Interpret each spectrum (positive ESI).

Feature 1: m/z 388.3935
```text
'91.0542': 23 (C7H7+)
'296.3306': 35 (C20H42N+ (C7H8 lost))
'388.3930': 100 (C27H50N+ (precursor))
```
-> [M]+ of C27H50N; a weak lead is N-Benzyldimethylstearyl ammonium, CCCCCCCCCCCCCCCCCC[N+](C)(C)Cc1ccccc1 or something close to it. Elutes at 28.6 min.
Possible structures for C27H50N [M]+ (probability): N-Benzyldimethylstearyl ammonium, CCCCCCCCCCCCCCCCCC[N+](C)(C)Cc1ccccc1: 52%; benzyl-methyl-octyl-undecylazanium, CCCCCCCCCCC[N+](C)(CCCCCCCC)Cc1ccccc1: 5%; benzyl-dimethyl-octadecan-3-ylazanium, CCCCCCCCCCCCCCCC(CC)[N+](C)(C)Cc1ccccc1: 4%; benzyl-(2-ethylhexadecyl)-dimethylazanium, CCCCCCCCCCCCCCC(CC)C[N+](C)(C)Cc1ccccc1: 3%; other: 36%

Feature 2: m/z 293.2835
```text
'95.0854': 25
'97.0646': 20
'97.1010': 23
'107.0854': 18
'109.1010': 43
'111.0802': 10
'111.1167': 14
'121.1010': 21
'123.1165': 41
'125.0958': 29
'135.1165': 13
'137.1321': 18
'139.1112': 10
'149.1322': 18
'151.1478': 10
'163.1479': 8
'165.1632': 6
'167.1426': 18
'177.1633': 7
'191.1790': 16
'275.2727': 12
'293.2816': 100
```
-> Precursor loses H2O to 275.2727. Fragments with one fitting formula: 165.1632 C12H21+, 163.1479 C12H19+, 151.1478 C11H19+, 149.1322 C11H17+, 137.1321 C10H17+, 135.1165 C10H15+, 125.0958 C8H13O+, 123.1165 C9H15+, 121.1010 C9H13+, 111.1167 C8H15+, 111.0802 C7H11O+, 109.1010 C8H13+, 107.0854 C8H11+, 97.1010 C7H13+, 97.0646 C6H9O+, 95.0854 C7H11+. Elutes at 28.8 min.

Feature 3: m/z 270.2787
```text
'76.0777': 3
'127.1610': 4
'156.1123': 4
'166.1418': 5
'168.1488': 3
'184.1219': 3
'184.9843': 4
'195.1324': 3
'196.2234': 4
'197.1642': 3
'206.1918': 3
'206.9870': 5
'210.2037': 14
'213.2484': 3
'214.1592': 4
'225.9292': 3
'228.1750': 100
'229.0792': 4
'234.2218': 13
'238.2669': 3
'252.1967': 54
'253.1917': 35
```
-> Ion formula probably C17H36NO+. Some main peaks are unassigned, so the spectrum may be mixed. Elutes at 28.7 min.

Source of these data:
Organism: Homo sapiens
Instrument: LTQ Orbitrap Velos
Treatment: icMERS-CoV infection
Extract: MPLEx chloroform/methanol, organic phase
Time: 0 h
Method: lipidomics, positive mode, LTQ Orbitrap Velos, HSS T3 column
Material: primary human airway epithelial cells
Project: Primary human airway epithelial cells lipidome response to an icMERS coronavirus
